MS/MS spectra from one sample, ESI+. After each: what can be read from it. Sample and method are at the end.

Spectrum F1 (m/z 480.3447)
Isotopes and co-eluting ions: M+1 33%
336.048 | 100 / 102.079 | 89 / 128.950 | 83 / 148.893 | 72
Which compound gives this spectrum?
Composition C24H51NO6P+; not identified further. A better scan would help confirm this. Much of the strong signal is not assigned to this ion. Retention 260 s. Energy setting: 30.

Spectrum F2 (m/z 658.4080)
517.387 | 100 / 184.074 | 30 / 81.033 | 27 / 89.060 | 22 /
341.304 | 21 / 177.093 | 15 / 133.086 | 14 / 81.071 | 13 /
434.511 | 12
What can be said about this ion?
Best ion formula, uncertain: C34H61NO9P+. The spectrum may be mixed. Retention 261 s. Energy setting: 30.
Fragment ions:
- 81.033 = C5H5O+
- 341.304 = C21H41O3+
- 517.387 = C32H53O5+

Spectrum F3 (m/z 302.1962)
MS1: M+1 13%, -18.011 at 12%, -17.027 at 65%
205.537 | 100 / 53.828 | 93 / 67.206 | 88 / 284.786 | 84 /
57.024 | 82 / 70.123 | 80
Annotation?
Composition C15H28NO5+; not identified further. A better scan would help confirm this. Much of the strong signal is not assigned to this ion. Retention 262 s. Energy setting: 30.

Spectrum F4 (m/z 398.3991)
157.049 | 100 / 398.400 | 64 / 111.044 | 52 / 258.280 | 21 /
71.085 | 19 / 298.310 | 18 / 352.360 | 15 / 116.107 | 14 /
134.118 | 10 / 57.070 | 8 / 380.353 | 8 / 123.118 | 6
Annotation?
Best ion formula, uncertain: C25H52NO2+. The spectrum may be mixed. Retention 262 s. Energy setting: 30.

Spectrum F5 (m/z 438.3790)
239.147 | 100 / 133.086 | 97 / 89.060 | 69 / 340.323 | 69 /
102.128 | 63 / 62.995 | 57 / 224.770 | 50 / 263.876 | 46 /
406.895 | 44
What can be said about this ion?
Composition C23H52NO6+; not identified further. A better scan would help confirm this. The spectrum may be mixed. Retention 262 s. Energy setting: 30.

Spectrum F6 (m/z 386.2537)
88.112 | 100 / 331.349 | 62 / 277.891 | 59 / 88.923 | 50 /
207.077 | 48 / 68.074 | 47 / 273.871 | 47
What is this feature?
Best ion formula, uncertain: C20H36NO6+. Much of the strong signal is not assigned to this ion. The spectrum may be mixed. Retention 262 s. Energy setting: 30.

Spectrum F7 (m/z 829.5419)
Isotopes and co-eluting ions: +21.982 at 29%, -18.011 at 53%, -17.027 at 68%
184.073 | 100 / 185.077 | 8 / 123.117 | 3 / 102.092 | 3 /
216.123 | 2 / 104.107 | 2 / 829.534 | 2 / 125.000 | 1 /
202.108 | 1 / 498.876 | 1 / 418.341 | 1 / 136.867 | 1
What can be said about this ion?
Best ion formula, uncertain: C44H79NO11P+. Likely class: Glycerophospholipids. What was isolated is the M+1 isotope of that ion. Retention 262 s. Energy setting: 30.

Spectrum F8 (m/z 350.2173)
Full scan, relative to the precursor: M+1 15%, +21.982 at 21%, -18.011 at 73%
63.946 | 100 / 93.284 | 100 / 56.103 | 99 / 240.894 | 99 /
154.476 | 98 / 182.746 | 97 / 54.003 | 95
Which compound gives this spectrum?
Best ion formula, uncertain: C16H32NO7+. Another ion of the same compound would help confirm this. Much of the strong signal is not assigned to this ion. Retention 263 s. Energy setting: 30.

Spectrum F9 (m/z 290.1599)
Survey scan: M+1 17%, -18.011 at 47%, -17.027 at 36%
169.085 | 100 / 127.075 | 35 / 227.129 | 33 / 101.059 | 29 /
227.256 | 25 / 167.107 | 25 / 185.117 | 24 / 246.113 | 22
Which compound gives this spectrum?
Likely formula C13H20O6 ([M+NH4]+, ion C13H24NO6+). Retention 262 s. Energy setting: 30.
Fragment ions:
- 101.059 = C5H9O2+
- 127.075 = C7H11O2+
- 167.107 = C10H15O2+
- 169.085 = C9H13O3+
- 185.117 = C10H17O3+

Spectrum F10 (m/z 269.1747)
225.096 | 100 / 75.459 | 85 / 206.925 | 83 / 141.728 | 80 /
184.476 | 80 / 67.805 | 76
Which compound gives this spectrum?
Composition C15H25O4+; not identified further. A better scan would help confirm this. Much of the strong signal is not assigned to this ion. The spectrum may be mixed. Retention 262 s. Energy setting: 30.

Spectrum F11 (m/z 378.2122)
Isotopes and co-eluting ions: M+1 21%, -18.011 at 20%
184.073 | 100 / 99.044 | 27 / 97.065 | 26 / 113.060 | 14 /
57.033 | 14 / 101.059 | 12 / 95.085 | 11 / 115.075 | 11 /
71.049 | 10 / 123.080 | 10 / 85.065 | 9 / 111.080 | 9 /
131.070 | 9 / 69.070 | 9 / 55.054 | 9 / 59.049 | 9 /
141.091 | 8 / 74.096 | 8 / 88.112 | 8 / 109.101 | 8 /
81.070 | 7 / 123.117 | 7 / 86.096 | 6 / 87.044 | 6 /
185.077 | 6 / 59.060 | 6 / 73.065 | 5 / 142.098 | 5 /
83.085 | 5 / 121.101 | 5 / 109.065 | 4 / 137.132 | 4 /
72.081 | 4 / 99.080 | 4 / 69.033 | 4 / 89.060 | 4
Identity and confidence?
Fragments with one fitting formula: 141.091 C8H13O2+, 131.070 C6H11O3+, 123.080 C8H11O+, 115.075 C6H11O2+, 113.060 C6H9O2+, 111.080 C7H11O+, 109.101 C8H13+, 101.059 C5H9O2+, 99.044 C5H7O2+, 97.065 C6H9O+, 95.085 C7H11+, 88.112 C5H14N+, 87.044 C4H7O2+, 86.096 C5H12N+, 85.065 C5H9O+, 81.070 C6H9+, 74.096 C4H12N+, 73.065 C4H9O+, 71.049 C4H7O+, 69.070 C5H9+, 59.060 C2H7N2+, 59.049 C3H7O+, 57.033 C3H5O+, 55.054 C4H7+. Retention 261 s. Energy setting: 30.

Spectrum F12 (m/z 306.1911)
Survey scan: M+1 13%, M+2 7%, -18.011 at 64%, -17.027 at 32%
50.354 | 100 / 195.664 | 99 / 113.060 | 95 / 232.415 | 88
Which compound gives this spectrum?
Best ion formula, uncertain: C14H28NO6+. A better scan would help confirm this. Much of the strong signal is not assigned to this ion. Retention 262 s. Energy setting: 30.

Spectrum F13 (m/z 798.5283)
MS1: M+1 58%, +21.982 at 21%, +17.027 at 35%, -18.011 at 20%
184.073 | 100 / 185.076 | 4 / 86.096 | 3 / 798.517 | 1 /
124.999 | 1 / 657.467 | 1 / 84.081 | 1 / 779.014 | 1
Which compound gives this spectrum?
Likely formula C43H76NO10P ([M+H]+, ion C43H77NO10P+). Likely class: Glycerophospholipids. Retention 260 s. Energy setting: 30.
Fragment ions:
- 184.073 = C5H15NO4P+
- 798.517 = C43H77NO10P+ (precursor)
Possible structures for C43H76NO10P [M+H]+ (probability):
- CCCCCCCCCCCCCCC(=O)OCC(COP(=O)([O-])OCC[N+](C)(C)C)OC(=O)CCCC=CCC1C=CC(=O)C1C=CC(O)CCCCC 0.15
- CCCCCCCCCCCCCCC(=O)OC(COC(=O)CCCC=CCC1C=CC(=O)C1C=CC(O)CCCCC)COP(=O)([O-])OCC[N+](C)(C)C 0.07
- not listed 0.78

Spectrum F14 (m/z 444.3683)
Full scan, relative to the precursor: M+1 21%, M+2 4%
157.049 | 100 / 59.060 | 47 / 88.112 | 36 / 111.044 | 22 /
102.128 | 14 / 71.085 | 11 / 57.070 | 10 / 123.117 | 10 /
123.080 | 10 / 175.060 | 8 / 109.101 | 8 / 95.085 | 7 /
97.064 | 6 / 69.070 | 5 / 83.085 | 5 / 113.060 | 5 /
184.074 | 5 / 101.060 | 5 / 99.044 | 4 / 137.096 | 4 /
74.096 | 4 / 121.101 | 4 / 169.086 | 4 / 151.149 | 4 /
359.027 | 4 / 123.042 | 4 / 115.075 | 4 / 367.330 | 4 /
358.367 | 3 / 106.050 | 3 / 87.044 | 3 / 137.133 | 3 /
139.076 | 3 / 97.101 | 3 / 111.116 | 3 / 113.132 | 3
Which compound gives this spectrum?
Fragments with one fitting formula: 157.049 C7H9O4+, 123.117 C9H15+, 123.080 C8H11O+, 113.060 C6H9O2+, 111.044 C6H7O2+, 109.101 C8H13+, 102.128 C6H16N+, 97.064 C6H9O+, 95.085 C7H11+, 88.112 C5H14N+, 83.085 C6H11+, 71.085 C5H11+, 69.070 C5H9+, 59.060 C2H7N2+, 57.070 C4H9+. Retention 263 s. Energy setting: 30.

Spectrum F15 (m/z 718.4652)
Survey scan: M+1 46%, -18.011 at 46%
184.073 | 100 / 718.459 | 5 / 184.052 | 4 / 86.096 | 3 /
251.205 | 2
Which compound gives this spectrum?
Best ion formula, uncertain: C37H69NO10P+. Another ion of the same compound would help confirm this. Retention 261 s. Energy setting: 30.
Fragment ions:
- 184.073 = C5H15NO4P+
- 718.459 = C37H69NO10P+ (precursor)

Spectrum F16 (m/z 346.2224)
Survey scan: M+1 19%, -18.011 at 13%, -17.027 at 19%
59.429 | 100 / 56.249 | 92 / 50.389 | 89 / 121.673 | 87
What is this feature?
Composition C17H32NO6+; not identified further. A better scan would help confirm this. Much of the strong signal is not assigned to this ion. Retention 260 s. Energy setting: 30.

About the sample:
Source: Caenorhabditis elegans
Acquired on: Thermo Orbitrap ID-X Tribrid
Medium: NGM plates with OP50, 51 mM NaCl
Time: day 1 adult
Method: positive mode lipidomics, C18
Material: whole worms (day 1 adults)
Genotype: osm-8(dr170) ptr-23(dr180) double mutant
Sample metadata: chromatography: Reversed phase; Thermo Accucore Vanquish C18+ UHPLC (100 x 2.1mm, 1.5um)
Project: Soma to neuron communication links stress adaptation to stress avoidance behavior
